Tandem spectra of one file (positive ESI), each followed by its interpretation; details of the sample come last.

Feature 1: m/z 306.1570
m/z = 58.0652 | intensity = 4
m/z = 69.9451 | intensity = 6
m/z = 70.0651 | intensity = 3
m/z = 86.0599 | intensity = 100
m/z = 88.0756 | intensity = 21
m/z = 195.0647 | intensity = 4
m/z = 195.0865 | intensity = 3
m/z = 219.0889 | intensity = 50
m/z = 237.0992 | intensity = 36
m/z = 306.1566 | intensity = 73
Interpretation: Tentatively 4-dimorpholin-4-ylphosphorylmorpholine, O=P(N1CCOCC1)(N1CCOCC1)N1CCOCC1 (C12H24N3O4P, [M+H]+).
Assigned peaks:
86.0599 C4H8NO+
88.0756 C4H10NO+
219.0889 C8H16N2O3P+ (loss of C4H9NO)
237.0992 C8H18N2O4P+ (loss of C4H7N)
306.1566 C12H25N3O4P+ (precursor)

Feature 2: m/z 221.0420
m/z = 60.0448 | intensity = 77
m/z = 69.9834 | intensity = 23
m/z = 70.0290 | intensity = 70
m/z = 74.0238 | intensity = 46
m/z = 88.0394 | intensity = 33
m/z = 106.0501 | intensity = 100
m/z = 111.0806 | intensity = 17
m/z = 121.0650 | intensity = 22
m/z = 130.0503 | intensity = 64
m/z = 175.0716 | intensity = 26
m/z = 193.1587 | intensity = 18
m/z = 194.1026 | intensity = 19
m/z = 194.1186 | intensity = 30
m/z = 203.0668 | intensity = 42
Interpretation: Fragments with one fitting formula: 121.0650 C8H9O+, 106.0501 C3H8NO3+, 88.0394 C3H6NO2+, 74.0238 C2H4NO2+, 70.0290 C3H4NO+, 60.0448 C2H6NO+.

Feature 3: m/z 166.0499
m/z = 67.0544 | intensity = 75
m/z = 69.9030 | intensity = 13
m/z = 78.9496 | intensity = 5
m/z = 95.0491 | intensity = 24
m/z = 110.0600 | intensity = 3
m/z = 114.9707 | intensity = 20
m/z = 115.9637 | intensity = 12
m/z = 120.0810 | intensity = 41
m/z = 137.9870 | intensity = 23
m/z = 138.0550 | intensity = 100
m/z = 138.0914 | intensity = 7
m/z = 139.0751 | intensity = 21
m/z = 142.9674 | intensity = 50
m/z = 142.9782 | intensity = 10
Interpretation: Best ion formula, uncertain: C8H8NO3+. This spectrum alone may not be enough to confirm it.
Assigned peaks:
67.0544 C5H7+ (loss of C3HNO3)
95.0491 C6H7O+ (loss of C2HNO2)
138.0550 C7H8NO2+ (loss of CO)

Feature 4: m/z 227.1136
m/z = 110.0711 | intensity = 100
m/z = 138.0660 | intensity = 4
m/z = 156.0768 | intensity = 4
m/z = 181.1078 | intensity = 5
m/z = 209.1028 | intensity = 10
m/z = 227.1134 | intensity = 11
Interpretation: Tentatively CC(NC(=O)C(N)Cc1cnc[nH]1)C(=O)O or a related isomer (C9H14N4O3, [M+H]+). Likely class: Carboxylic acids and derivatives.
Assigned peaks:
110.0711 C5H8N3+
181.1078 C8H13N4O+ (loss of CH2O2)
209.1028 C9H13N4O2+ (loss of H2O)
227.1134 C9H15N4O3+ (precursor)

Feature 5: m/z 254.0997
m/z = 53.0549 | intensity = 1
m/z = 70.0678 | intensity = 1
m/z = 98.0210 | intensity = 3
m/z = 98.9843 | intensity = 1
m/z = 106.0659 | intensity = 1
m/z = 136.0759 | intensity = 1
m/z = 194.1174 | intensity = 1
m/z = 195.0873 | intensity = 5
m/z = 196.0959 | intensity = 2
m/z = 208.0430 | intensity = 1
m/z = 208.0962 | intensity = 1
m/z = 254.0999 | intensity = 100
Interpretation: Best ion formula, uncertain: C10H17NNaO5+. Likely class: Carboxylic acids and derivatives.
Assigned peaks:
98.0210 C2H5NNaO2+
106.0659 C7H8N+
136.0759 C8H10NO+
196.0959 C10H14NO3+ (loss of H3NaO2)
254.0999 C10H17NNaO5+ (precursor)
Chance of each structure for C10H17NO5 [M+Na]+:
0.10 (2-acetamido-3-acetyloxybutyl) acetate, CC(=O)NC(COC(C)=O)C(C)OC(C)=O
0.05 dimethyl 2,5,5-trimethyl-1,2-oxazolidine-3,3-dicarboxylate, COC(=O)C1(C(=O)OC)CC(C)(C)ON1C
0.85 none of these

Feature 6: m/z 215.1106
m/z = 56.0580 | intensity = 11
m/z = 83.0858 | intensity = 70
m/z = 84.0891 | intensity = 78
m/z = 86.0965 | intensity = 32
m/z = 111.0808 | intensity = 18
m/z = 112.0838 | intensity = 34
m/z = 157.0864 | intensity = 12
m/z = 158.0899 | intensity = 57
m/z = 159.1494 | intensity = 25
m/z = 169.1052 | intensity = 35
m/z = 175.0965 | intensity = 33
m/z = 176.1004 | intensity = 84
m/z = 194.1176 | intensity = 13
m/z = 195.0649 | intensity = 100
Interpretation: Mass differences fit CH2O2 to 169.1052. Fragments with one fitting formula: 111.0808 C7H11O+, 83.0858 C6H11+.

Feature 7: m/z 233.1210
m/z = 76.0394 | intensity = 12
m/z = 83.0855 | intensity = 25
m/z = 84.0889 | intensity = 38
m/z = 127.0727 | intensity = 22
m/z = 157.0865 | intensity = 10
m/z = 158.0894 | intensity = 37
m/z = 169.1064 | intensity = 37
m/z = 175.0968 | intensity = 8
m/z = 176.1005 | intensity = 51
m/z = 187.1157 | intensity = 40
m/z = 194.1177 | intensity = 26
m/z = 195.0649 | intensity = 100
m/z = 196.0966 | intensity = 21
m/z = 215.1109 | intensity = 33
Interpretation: Mass differences fit H2O to 215.1109, CH2O2 to 187.1157, C2H5NO2 to 158.0894. Fragments with one fitting formula: 157.0865 C8H13O3+, 83.0855 C6H11+, 76.0394 C2H6NO2+.

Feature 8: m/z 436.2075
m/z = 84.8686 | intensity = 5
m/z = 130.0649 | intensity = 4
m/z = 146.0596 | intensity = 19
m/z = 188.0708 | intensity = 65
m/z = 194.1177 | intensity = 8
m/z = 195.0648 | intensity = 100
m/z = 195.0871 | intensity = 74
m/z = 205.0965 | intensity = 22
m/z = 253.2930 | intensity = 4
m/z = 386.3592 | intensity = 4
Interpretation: Candidate ion formulas, none certain: C21H30N3O7+ (score 0.63, explains 87%). Top candidate: [M+H]+ of C21H29N3O7. If C21H30N3O7+: fragments: 205.0965 C11H13N2O2+, 195.0871 C7H15O6+, 195.0648 C10H11O4+, 194.1177 C11H16NO2+, 188.0708 C11H10NO2+, 146.0596 C9H8NO+, 130.0649 C9H8N+.

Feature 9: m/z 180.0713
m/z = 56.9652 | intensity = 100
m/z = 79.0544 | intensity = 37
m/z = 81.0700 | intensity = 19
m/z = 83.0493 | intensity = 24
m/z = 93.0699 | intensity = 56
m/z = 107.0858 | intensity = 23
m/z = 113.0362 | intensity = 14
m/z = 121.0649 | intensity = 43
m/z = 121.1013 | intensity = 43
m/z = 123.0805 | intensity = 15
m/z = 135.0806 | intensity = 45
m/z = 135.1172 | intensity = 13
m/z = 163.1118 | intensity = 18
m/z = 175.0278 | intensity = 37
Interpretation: Fragments with one fitting formula: 107.0858 C8H11+.

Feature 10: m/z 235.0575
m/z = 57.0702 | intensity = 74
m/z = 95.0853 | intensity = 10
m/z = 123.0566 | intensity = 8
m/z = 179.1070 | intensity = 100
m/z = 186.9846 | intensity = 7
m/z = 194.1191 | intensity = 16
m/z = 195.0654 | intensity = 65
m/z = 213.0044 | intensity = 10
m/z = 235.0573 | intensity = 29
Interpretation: Best ion formula, uncertain: C10H12NaO5+.
Assigned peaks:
57.0702 C4H9+
95.0853 C7H11+
195.0654 C10H11O4+ (loss of HNaO)
235.0573 C10H12NaO5+ (precursor)

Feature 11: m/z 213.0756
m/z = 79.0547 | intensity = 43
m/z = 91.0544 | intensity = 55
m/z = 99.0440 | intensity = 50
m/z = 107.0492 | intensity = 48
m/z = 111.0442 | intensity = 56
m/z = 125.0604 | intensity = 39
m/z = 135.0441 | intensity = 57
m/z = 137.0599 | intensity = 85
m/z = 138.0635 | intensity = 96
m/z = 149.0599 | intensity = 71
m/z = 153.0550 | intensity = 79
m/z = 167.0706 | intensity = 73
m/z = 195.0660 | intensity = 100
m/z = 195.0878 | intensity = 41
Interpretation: Likely formula C10H12O5 ([M+H]+, ion C10H13O5+).
Assigned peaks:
79.0547 C6H7+
91.0544 C7H7+
99.0440 C5H7O2+
107.0492 C7H7O+
111.0442 C6H7O2+
125.0604 C7H9O2+ (loss of C3H4O3)
135.0441 C8H7O2+ (loss of C2H6O3)
137.0599 C8H9O2+ (loss of C2H4O3)
149.0599 C9H9O2+ (loss of CH2O2 + H2O)
153.0550 C8H9O3+ (loss of C2H4O2)
167.0706 C9H11O3+ (loss of CH2O2)
195.0660 C10H11O4+ (loss of H2O)

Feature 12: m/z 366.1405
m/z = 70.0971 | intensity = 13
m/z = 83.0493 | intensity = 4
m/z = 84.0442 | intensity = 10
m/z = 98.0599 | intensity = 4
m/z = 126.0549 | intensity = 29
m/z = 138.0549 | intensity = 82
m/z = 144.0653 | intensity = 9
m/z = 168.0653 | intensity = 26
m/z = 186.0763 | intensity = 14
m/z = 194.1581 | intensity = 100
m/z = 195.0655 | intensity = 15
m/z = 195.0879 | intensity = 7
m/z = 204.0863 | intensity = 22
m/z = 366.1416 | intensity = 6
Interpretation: Best ion formula, uncertain: C14H24NO10+.
Assigned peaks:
83.0493 C5H7O+
84.0442 C4H6NO+
98.0599 C5H8NO+
126.0549 C6H8NO2+
138.0549 C7H8NO2+
144.0653 C6H10NO3+
168.0653 C8H10NO3+
186.0763 C8H12NO4+
195.0655 C10H11O4+
204.0863 C8H14NO5+
366.1416 C14H24NO10+ (precursor)

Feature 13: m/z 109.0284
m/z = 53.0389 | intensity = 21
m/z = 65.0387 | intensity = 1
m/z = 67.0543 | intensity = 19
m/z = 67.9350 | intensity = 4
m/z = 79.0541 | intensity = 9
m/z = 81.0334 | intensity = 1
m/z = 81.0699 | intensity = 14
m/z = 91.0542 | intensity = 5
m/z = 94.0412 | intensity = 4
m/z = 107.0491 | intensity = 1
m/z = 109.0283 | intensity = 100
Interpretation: Best ion formula, uncertain: C6H5O2+.

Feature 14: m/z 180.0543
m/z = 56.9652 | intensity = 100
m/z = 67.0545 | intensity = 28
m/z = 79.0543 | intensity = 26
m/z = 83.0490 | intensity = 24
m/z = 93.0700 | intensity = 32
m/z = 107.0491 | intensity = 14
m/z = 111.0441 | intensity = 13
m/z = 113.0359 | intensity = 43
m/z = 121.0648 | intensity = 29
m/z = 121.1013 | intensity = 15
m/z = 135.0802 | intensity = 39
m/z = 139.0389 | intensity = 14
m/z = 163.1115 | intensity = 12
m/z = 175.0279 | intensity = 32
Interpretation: Fragments with one fitting formula: 139.0389 C7H7O3+, 111.0441 C6H7O2+, 107.0491 C7H7O+.

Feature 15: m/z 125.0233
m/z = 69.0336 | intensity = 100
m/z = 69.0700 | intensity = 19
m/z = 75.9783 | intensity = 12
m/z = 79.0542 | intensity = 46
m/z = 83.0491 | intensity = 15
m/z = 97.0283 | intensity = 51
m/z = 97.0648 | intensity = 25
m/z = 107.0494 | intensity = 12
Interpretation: Best ion formula, uncertain: C6H5O3+. This spectrum alone may not be enough to confirm it.
Assigned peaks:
69.0336 C4H5O+ (loss of C2O2)
97.0283 C5H5O2+ (loss of CO)
Chance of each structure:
0.09 2-oxopyran-4-carbaldehyde, O=Cc1ccoc(=O)c1 as [M+H]+
0.09 oxepine-2,7-dione, O=c1ccccc(=O)o1 as [M+H]+
0.07 1H-furo[3,4-c]furan-3-one, O=C1OCc2cocc21 as [M+H]+
0.03 5-hydroxymethyl-2-furancarboxylic acid, O=C(O)c1ccc(CO)o1 as [M+H-H2O]+
0.72 none of these

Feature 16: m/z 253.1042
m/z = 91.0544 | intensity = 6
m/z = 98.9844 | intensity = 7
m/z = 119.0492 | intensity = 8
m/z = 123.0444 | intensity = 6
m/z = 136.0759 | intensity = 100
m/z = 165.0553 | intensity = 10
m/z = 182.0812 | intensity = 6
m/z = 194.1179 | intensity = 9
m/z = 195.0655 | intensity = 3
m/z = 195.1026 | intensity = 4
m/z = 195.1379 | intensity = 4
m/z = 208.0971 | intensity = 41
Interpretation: Fragments with one fitting formula: 136.0759 C8H10NO+, 91.0544 C7H7+.

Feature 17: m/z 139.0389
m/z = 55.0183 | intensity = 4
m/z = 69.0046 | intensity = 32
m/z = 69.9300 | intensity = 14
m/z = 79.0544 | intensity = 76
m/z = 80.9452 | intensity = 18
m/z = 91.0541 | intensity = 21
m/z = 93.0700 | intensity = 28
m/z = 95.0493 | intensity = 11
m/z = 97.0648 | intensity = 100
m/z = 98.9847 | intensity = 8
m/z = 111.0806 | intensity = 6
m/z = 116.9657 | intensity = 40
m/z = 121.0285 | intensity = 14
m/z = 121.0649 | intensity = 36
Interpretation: Best ion formula, uncertain: C7H7O3+. Much of the strong signal is not assigned to this ion.

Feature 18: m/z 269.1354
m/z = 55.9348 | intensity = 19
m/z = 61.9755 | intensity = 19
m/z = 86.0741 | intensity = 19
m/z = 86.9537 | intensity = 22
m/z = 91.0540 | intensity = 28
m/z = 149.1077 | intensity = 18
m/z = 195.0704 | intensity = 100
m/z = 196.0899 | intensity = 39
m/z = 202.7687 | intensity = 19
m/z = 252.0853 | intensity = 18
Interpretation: Fragments with one fitting formula: 91.0540 C7H7+.

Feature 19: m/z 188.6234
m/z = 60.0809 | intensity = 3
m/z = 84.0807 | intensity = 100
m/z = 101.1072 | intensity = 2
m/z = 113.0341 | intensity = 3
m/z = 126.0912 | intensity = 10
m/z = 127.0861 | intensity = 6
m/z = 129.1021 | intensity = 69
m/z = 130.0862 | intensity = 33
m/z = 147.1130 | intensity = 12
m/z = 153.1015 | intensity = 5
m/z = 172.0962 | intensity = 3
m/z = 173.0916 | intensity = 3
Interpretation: No confident match or formula.

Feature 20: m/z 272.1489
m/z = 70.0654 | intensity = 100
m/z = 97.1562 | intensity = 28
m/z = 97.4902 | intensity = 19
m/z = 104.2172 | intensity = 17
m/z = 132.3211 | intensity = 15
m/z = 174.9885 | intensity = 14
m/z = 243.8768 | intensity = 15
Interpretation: Best ion formula, uncertain: C13H22NO5+. Much of the strong signal is not assigned to this ion.

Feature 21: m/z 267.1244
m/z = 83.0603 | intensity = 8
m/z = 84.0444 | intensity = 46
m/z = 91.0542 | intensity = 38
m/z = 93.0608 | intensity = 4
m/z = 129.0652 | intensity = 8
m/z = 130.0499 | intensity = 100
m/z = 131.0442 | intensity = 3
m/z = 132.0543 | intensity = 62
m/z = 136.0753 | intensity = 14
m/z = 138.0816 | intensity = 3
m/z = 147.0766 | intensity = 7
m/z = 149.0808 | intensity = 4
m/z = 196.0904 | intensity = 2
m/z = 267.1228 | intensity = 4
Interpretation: Fragments with one fitting formula: 91.0542 C7H7+, 84.0444 C4H6NO+, 83.0603 C4H7N2+.

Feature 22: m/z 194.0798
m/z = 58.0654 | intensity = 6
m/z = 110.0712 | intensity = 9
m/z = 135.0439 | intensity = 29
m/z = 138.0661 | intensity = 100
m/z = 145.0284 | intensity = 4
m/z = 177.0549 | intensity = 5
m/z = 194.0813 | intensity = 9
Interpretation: Fragments with one fitting formula: 138.0661 C6H8N3O+, 58.0654 C3H8N+.

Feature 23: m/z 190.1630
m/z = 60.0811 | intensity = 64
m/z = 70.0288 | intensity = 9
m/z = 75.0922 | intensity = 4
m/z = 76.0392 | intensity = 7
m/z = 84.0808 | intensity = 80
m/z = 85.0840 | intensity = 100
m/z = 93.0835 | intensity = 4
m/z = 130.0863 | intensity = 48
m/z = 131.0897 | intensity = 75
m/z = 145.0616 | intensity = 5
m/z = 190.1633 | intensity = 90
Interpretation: Mass differences fit C3H9N to 131.0897. Fragments with one fitting formula: 60.0811 C3H10N+.

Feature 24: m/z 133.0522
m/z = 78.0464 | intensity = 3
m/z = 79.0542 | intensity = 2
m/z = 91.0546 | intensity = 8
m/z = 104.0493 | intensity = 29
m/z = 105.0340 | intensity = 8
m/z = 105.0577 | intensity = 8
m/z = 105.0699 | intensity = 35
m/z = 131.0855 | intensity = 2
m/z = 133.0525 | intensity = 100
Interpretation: Mass differences fit CO to 105.0577. Fragments with one fitting formula: 104.0493 C7H6N+, 91.0546 C7H7+, 79.0542 C6H7+.

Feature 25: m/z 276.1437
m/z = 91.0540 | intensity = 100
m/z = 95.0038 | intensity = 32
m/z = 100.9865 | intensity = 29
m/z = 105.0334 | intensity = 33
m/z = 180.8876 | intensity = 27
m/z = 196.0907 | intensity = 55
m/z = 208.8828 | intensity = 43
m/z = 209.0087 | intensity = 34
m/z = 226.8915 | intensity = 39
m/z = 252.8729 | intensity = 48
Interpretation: Best ion formula, uncertain: C12H22NO6+. This spectrum alone may not be enough to confirm it.

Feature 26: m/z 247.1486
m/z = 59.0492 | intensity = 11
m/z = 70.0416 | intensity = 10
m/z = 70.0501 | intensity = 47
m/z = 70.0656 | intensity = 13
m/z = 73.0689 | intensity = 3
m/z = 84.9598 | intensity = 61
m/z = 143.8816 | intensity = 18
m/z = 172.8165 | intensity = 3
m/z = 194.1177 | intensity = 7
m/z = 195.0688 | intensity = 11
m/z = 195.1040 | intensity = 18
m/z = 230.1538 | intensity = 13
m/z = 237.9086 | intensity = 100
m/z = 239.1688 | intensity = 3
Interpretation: Fragments with one fitting formula: 70.0656 C4H8N+, 59.0492 C3H7O+.

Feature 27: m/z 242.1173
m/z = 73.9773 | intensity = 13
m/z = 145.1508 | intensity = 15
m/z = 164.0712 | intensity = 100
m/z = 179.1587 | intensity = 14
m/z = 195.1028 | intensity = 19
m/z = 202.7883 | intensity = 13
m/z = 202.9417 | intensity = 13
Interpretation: Best ion formula, uncertain: C15H16NO2+.
Assigned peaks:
164.0712 C9H10NO2+ (loss of C6H6)

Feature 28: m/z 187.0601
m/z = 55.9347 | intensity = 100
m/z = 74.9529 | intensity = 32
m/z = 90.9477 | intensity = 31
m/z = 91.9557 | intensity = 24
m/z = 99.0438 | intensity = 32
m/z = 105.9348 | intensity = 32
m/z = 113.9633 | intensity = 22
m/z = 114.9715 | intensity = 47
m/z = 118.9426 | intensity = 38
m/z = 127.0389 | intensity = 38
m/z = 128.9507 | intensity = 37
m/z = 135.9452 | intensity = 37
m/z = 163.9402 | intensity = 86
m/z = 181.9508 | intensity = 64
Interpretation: Best ion formula, uncertain: C8H11O5+. Much of the strong signal is not assigned to this ion.

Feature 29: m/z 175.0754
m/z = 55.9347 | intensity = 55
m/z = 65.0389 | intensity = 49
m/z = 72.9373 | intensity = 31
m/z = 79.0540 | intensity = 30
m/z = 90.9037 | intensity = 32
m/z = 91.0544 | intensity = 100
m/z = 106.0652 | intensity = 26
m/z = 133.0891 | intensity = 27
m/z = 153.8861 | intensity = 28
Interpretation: Best ion formula, uncertain: C11H11O2+. Much of the strong signal is not assigned to this ion.
